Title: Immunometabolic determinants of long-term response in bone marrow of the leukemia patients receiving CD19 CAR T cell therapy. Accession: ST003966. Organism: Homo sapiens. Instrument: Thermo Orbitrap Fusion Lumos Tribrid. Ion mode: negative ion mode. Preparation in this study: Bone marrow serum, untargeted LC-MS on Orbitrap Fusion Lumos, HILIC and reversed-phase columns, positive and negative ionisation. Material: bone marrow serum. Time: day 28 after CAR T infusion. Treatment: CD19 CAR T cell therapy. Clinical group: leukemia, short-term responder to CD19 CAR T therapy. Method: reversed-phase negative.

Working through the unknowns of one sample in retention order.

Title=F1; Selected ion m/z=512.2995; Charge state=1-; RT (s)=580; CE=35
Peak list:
{227.2012, 100} [C14H27O2-]
{452.2788, 8}
//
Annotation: Tentatively the lipid LPC 14:0 (C22H46NO7P, [M+HCOO]-). (p = 0.67) The spectrum may be mixed.

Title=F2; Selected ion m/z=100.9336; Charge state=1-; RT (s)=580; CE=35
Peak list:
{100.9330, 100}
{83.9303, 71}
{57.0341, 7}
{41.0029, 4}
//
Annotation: Unassigned.

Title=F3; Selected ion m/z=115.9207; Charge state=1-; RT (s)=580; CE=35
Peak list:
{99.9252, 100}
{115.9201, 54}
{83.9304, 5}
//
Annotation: Likely inorganic or metal-containing ion. A better scan would help confirm this. (p = 0.78)

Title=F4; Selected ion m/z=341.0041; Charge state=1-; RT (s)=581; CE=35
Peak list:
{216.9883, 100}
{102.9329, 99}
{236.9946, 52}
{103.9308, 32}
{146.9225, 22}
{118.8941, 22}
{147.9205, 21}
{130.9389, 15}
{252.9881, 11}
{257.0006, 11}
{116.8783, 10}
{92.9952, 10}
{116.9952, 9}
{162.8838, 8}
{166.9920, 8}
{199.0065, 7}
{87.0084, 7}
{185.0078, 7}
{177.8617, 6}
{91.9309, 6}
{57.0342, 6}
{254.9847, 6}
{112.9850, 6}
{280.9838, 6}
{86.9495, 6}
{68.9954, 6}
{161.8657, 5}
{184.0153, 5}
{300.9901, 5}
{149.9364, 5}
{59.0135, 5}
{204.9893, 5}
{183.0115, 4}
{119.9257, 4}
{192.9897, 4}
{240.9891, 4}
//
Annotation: Likely nickel adduct ion: NiC10H11N4O6-. (p = 0.56)

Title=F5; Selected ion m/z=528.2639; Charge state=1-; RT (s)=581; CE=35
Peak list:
{74.0243, 100} [C2H4NO2-]
{448.3058, 70}
{96.9595, 57} [HO4S-]
{528.2621, 47} [precursor]
{303.2316, 8} [C20H31O2-]
{112.9850, 8}
{276.9881, 7}
{344.9961, 6}
{386.3047, 6} [C25H40NO2-]
{94.9947, 5} [C5H3S-]
{324.9897, 5}
{304.9836, 5}
{78.9587, 5}
{305.0195, 5}
{116.9279, 4}
{296.9944, 4}
{174.9550, 4} [CH3O8S-]
{325.0277, 4}
//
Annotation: Tentatively CC(CCC(=O)NCC(=O)O)C1CCC2C3C(O)CC4CC(OS(=O)(=O)O)CCC4(C)C3CCC12C or a related isomer (C26H43NO8S, [M-H]-). Class: Steroids and steroid derivatives. (p = 0.50).
Structure candidates for C26H43NO8S [M-H]-, most likely first: 0.24 CC(CCC(=O)NCC(=O)O)C1CCC2C3C(O)CC4CC(OS(=O)(=O)O)CCC4(C)C3CCC12C; 0.12 glycochenodeoxycholic acid 7-sulfate, CC(CCC(=O)NCC(=O)O)C1CCC2C3C(OS(=O)(=O)O)CC4CC(O)CCC4(C)C3CCC12C; 0.05 glycodeoxycholic acid 3-sulfate, CC(CCC(=O)NCC(=O)O)C1CCC2C3CCC4CC(OS(=O)(=O)O)CCC4(C)C3CC(O)C12C; 0.59 other

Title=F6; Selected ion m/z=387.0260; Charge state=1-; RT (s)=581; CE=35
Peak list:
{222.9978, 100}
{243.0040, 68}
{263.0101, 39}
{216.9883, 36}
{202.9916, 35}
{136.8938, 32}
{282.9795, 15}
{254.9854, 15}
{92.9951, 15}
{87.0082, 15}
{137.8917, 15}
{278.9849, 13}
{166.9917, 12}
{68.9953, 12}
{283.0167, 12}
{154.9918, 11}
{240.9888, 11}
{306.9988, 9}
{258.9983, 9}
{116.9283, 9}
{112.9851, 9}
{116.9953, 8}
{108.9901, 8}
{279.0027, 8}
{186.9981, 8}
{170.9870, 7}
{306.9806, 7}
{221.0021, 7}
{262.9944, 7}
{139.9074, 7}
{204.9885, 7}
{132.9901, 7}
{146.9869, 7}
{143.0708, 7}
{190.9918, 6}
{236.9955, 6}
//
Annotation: No annotation.

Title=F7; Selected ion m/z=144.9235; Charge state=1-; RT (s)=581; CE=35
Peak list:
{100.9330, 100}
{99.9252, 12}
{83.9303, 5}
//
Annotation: Likely inorganic or metal-containing ion. (p = 0.80)

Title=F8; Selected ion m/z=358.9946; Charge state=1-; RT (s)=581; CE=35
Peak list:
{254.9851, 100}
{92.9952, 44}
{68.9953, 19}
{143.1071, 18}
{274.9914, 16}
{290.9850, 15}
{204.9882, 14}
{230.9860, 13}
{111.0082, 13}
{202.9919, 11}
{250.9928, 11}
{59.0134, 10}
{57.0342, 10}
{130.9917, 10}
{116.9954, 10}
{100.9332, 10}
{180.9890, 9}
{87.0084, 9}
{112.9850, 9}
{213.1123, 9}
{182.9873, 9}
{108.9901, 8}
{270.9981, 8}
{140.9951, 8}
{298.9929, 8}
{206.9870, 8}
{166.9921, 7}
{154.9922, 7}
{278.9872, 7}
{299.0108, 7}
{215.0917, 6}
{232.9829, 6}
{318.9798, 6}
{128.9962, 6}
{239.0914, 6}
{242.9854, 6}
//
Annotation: Likely metal adduct ion. A better scan would help confirm this. (p = 0.76)

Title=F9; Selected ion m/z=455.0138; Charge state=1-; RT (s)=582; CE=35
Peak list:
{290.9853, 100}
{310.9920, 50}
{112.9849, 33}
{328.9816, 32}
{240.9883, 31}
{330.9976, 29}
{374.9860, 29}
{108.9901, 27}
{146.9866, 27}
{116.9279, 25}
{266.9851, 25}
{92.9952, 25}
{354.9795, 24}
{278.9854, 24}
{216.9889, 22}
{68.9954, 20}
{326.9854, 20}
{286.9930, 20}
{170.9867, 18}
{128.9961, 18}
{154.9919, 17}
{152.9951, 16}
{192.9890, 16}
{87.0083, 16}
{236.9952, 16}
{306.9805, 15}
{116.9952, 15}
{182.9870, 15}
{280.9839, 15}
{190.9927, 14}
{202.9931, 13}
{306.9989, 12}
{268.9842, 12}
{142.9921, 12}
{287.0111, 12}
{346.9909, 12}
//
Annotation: No annotation. The spectrum may be mixed.

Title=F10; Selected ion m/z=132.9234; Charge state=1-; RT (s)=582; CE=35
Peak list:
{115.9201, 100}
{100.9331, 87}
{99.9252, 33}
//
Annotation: Likely inorganic or metal-containing ion. (p = 0.80)

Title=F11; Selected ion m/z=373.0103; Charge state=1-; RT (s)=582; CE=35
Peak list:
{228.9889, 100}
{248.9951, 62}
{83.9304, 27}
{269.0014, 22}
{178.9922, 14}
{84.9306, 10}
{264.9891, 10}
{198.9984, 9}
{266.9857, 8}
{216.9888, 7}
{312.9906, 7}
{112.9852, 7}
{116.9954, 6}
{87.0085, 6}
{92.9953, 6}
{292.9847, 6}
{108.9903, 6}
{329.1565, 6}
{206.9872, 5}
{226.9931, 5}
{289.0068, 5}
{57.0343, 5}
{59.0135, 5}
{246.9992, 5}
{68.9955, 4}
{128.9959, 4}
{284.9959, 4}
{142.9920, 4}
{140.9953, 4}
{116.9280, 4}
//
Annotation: Not annotated.

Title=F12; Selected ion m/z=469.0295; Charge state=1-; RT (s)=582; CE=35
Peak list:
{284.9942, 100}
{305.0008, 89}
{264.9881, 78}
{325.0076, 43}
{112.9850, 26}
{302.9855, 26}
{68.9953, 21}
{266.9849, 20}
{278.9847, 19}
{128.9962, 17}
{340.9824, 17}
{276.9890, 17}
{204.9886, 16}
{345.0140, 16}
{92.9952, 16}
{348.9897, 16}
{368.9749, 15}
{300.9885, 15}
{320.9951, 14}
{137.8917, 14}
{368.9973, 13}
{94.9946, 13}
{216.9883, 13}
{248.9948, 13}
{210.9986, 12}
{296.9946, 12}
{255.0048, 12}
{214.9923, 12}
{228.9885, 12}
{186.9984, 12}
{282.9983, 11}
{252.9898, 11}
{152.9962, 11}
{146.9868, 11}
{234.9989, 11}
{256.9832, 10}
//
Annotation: Likely metal adduct ion. (p = 0.59) The spectrum may be mixed.

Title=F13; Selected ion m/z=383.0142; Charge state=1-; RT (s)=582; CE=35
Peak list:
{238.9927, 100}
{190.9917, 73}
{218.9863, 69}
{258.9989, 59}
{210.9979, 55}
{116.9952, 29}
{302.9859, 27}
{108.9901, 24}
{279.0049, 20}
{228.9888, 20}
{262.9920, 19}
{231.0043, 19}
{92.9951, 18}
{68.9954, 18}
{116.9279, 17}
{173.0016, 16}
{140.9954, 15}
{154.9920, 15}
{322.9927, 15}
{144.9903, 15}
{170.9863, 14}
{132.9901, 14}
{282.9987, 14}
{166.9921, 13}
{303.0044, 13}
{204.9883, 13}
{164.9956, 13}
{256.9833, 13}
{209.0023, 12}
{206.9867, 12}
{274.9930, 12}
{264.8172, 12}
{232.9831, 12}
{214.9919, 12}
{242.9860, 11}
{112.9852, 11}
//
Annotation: No annotation. The spectrum may be mixed.

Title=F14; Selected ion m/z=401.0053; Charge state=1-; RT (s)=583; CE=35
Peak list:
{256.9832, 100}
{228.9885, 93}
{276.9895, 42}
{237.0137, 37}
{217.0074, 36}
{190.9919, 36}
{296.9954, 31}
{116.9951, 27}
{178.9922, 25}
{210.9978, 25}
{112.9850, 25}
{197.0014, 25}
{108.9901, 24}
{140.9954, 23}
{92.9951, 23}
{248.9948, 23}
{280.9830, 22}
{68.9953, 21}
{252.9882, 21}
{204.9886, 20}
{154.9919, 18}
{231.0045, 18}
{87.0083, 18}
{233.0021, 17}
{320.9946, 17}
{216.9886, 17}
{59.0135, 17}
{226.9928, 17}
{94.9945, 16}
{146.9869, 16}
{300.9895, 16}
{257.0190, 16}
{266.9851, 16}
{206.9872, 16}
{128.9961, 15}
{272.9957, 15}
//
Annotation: Not annotated. The spectrum may be mixed.

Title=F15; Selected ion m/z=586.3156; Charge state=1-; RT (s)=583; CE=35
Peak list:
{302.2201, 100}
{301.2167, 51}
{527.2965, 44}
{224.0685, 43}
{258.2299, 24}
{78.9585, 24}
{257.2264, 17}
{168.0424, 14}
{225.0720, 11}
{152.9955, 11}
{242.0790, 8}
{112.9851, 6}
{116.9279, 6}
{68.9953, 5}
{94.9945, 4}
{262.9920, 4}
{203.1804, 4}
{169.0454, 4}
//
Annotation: Ion formula probably C29H49NO9P-.

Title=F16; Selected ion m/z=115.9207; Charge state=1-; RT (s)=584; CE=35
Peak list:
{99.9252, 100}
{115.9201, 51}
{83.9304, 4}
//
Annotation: Likely inorganic or metal-containing ion. A better scan would help confirm this. (p = 0.78)
